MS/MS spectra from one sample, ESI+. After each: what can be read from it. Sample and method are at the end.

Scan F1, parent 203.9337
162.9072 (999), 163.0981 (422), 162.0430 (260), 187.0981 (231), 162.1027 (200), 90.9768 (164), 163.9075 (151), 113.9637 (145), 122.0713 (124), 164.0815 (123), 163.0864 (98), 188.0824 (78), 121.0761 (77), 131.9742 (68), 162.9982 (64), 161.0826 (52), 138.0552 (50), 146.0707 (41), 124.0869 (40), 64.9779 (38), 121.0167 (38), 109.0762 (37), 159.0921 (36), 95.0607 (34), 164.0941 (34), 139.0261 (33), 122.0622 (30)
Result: Reads as inorganic or metal-containing ion. A better scan would help confirm this. RT 331 s.

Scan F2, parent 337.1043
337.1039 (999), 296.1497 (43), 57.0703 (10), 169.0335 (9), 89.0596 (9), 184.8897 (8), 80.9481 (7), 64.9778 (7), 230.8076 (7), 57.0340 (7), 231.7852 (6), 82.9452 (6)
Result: Ion formula probably C18H18NaO5+. A better scan would help confirm this. RT 333 s.

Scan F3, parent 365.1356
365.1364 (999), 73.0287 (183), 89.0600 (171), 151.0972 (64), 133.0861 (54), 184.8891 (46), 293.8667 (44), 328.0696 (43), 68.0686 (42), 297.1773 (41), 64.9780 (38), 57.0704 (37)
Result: Tentatively Di(propylene glycol) dibenzoate, CC(COCC(C)OC(=O)c1ccccc1)OC(=O)c1ccccc1 (C20H22O5, [M+Na]+). Likely class: Benzene and substituted derivatives. Another ion of the same compound would help confirm this. RT 334 s.
Peak assignments: m/z 365.1364 C20H22NaO5+ (precursor); m/z 151.0972 C6H15O4+; m/z 73.0287 C3H5O2+; m/z 57.0704 C4H9+

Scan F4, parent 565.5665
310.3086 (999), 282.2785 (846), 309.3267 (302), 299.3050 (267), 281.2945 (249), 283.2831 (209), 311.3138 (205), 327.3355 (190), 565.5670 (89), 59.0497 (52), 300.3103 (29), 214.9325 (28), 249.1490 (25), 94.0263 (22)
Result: [M+H]+ of C36H72N2O2; probably N-[2-(hexadecanoylamino)ethyl]octadecanamide, CCCCCCCCCCCCCCCCCC(=O)NCCNC(=O)CCCCCCCCCCCCCCC or a near isomer. RT 334 s.
Peak assignments: m/z 565.5670 C36H73N2O2+ (precursor); m/z 327.3355 C20H43N2O+; m/z 310.3086 C20H40NO+; m/z 309.3267 C20H41N2+; m/z 299.3050 C18H39N2O+; m/z 282.2785 C18H36NO+; m/z 281.2945 C18H37N2+; m/z 59.0497 C3H7O+
Structure candidates for C36H72N2O2 [M+H]+, most likely first: N-[2-(hexadecanoylamino)ethyl]octadecanamide, CCCCCCCCCCCCCCCCCC(=O)NCCNC(=O)CCCCCCCCCCCCCCC (73%); none of these (27%)

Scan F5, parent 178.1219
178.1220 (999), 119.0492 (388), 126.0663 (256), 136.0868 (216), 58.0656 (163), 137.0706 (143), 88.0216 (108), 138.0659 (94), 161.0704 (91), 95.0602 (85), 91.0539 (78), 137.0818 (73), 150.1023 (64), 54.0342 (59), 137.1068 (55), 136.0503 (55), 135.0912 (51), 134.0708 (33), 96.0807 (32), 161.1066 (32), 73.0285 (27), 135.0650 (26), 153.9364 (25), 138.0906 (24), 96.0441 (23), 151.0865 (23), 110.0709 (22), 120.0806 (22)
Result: Ion formula probably C11H16NO+. RT 336 s.

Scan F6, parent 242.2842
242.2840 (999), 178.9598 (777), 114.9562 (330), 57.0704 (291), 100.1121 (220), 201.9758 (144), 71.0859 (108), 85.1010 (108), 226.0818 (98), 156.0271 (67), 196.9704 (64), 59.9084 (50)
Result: The ion is C16H36N+. RT 338 s.

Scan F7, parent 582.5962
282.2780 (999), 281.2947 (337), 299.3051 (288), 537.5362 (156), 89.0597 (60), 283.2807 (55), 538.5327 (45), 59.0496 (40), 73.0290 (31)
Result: C36H76N3O2+; most likely C36H72N2O2 as [M+NH4]+. No structure assigned. RT 338 s.
Peak assignments: m/z 538.5327 C33H68N3O2+ (loss of C3H8); m/z 537.5362 C34H69N2O2+ (loss of C2H7N); m/z 299.3051 C18H39N2O+; m/z 282.2780 C18H36NO+; m/z 281.2947 C18H37N2+; m/z 59.0496 C3H7O+
Structure candidates for C36H72N2O2 [M+NH4]+, most likely first: N-[2-(hexadecanoylamino)ethyl]octadecanamide, CCCCCCCCCCCCCCCCCC(=O)NCCNC(=O)CCCCCCCCCCCCCCC (62%); none of these (38%)

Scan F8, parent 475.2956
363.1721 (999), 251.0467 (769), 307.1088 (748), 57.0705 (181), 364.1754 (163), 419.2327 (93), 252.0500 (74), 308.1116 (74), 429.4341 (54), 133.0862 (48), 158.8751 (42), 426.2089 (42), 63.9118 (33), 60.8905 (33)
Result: Tentatively bis(2,4-ditert-butylphenyl) hydrogen phosphate, CC(C)(C)c1ccc(OP(=O)(O)Oc2ccc(C(C)(C)C)cc2C(C)(C)C)c(C(C)(C)C)c1 (C28H43O4P, [M+H]+). Likely class: Organic phosphoric acids and derivatives. RT 339 s.
Peak assignments: m/z 419.2327 C24H36O4P+ (loss of C4H8); m/z 363.1721 C20H28O4P+; m/z 307.1088 C16H20O4P+; m/z 251.0467 C12H12O4P+; m/z 57.0705 C4H9+
Structure candidates for C28H43O4P [M+H]+, most likely first: bis(2,4-ditert-butylphenyl) hydrogen phosphate, CC(C)(C)c1ccc(OP(=O)(O)Oc2ccc(C(C)(C)C)cc2C(C)(C)C)c(C(C)(C)C)c1 (57%); none of these (43%)

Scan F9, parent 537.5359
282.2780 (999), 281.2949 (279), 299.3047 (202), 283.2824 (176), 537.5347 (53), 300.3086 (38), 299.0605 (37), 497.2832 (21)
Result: Tentatively N-[2-(hexadecanoylamino)ethyl]hexadecanamide, CCCCCCCCCCCCCCCC(=O)NCCNC(=O)CCCCCCCCCCCCCCC or a related isomer (C34H68N2O2, [M+H]+). RT 340 s.
Peak assignments: m/z 537.5347 C34H69N2O2+ (precursor); m/z 299.3047 C18H39N2O+; m/z 282.2780 C18H36NO+; m/z 281.2949 C18H37N2+
Structure candidates for C34H68N2O2 [M+H]+, most likely first: N-[2-(hexadecanoylamino)ethyl]hexadecanamide, CCCCCCCCCCCCCCCC(=O)NCCNC(=O)CCCCCCCCCCCCCCC (68%); none of these (32%)

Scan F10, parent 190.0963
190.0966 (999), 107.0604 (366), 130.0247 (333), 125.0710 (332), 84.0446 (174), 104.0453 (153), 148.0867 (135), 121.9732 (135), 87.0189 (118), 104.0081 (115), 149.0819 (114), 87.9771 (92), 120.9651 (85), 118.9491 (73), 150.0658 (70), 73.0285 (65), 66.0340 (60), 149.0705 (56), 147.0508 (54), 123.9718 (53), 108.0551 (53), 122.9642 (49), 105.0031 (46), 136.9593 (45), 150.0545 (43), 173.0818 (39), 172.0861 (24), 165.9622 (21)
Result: Ion formula probably C10H12N3O+. A better scan would help confirm this. RT 341 s.

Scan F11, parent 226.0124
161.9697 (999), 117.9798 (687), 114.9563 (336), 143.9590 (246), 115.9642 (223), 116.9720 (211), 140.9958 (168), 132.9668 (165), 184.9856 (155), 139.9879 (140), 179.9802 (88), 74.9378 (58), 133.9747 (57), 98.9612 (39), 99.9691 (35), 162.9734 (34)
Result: Reads as inorganic or metal-containing ion. RT 342 s.

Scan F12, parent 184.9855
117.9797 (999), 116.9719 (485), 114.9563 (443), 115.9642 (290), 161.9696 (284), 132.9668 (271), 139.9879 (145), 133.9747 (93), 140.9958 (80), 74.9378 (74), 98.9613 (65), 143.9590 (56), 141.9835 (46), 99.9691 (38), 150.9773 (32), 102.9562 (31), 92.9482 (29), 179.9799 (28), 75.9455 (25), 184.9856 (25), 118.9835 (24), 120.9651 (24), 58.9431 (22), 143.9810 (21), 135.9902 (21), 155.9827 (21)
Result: Reads as inorganic or metal-containing ion. RT 345 s.

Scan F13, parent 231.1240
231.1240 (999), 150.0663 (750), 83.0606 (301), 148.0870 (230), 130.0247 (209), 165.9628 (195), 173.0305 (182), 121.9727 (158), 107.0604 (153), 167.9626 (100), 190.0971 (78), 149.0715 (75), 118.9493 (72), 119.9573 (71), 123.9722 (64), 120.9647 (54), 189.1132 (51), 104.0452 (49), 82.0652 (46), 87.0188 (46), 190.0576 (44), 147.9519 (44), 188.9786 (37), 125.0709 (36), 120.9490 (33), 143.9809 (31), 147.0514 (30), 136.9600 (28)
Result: C12H15N4O+; most likely C12H14N4O as [M+H]+. No structure assigned. A better scan would help confirm this. RT 345 s.
Peak assignments: m/z 231.1240 C12H15N4O+ (precursor); m/z 190.0971 C10H12N3O+ (loss of C2H3N); m/z 189.1132 C10H13N4+ (loss of C2H2O); m/z 150.0663 C7H8N3O+ (loss of C5H7N); m/z 149.0715 C8H9N2O+ (loss of C4H6N2); m/z 148.0870 C8H10N3+ (loss of C4H5NO); m/z 125.0709 C6H9N2O+; m/z 107.0604 C6H7N2+; m/z 83.0606 C4H7N2+; m/z 82.0652 C5H8N+

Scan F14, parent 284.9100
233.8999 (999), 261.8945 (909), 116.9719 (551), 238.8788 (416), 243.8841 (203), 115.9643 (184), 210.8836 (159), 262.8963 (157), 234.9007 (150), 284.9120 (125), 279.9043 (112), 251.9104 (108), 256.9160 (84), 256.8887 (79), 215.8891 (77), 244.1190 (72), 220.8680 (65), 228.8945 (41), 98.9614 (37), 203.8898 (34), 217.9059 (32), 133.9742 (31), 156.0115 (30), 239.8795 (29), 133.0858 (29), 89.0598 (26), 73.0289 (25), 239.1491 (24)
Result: Reads as inorganic or metal-containing ion. RT 346 s.

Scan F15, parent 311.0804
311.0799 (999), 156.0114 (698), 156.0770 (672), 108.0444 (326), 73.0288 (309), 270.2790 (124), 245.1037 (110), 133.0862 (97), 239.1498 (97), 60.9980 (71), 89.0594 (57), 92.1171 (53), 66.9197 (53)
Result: [M+H]+ of C12H14N4O4S; probably Sulfadimethoxine, COc1cc(NS(=O)(=O)c2ccc(N)cc2)nc(OC)n1 or a near isomer. RT 347 s.
Peak assignments: m/z 311.0799 C12H15N4O4S+ (precursor); m/z 245.1037 C12H13N4O2+ (loss of H2O2S); m/z 156.0770 C6H10N3O2+; m/z 156.0114 C6H6NO2S+; m/z 108.0444 C6H6NO+; m/z 89.0594 C4H9O2+; m/z 73.0288 C3H5O2+
Structure candidates for C12H14N4O4S [M+H]+, most likely first: Sulfadimethoxine, COc1cc(NS(=O)(=O)c2ccc(N)cc2)nc(OC)n1 (30%); sulphamoprine, COc1cc(OC)nc(NS(=O)(=O)c2ccc(N)cc2)n1 (22%); Sulfadoxine, COc1ncnc(NS(=O)(=O)c2ccc(N)cc2)c1OC (7%); none of these (41%)

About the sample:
Organism or sample type: Homo sapiens
MS platform: Q Exactive
Run type: standard
Extract: ethanol-water (9:1)
Method: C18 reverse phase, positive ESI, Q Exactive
